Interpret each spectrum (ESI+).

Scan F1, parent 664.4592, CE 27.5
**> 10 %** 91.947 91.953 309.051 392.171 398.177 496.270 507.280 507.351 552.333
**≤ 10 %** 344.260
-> Ion formula probably C42H64O4P+. The selected precursor is its M+1 isotope peak. Observed at 651 s.

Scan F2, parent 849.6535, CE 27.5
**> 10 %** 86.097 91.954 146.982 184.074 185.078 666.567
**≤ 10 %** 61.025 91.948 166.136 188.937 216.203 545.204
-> Tentatively the lipid PC O-42:6 (C50H90NO7P, [M+H]+). The selected precursor is its M+1 isotope peak. The spectrum may be mixed. Observed at 729 s.

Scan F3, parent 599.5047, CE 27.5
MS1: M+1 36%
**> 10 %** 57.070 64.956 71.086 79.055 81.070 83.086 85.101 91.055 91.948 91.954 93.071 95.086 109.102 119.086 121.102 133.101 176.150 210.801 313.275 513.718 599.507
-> Ion formula probably C39H67O4+. Observed at 732 s.
Peaks: 57.070 C4H9+ | 71.086 C5H11+ | 79.055 C6H7+ | 81.070 C6H9+ | 83.086 C6H11+ | 85.101 C6H13+ | 91.055 C7H7+ | 93.071 C7H9+ | 95.086 C7H11+ | 109.102 C8H13+ | 119.086 C9H11+ | 121.102 C9H13+ | 133.101 C10H13+ | 313.275 C19H37O3+ | 599.507 C39H67O4+ precursor

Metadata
Source: Mus musculus
Acquired on: Thermo Q Exactive Orbitrap
Study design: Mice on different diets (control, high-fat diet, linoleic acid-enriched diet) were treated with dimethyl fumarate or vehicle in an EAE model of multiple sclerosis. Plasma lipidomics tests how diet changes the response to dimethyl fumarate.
Treatment: vehicle
Medium: high-fat diet
Material: blood plasma
Sample metadata: diet: HFD; chromatography: Reversed phase; Thermo Acclaim C30 (150 x 2.1mm,3um)
Dataset: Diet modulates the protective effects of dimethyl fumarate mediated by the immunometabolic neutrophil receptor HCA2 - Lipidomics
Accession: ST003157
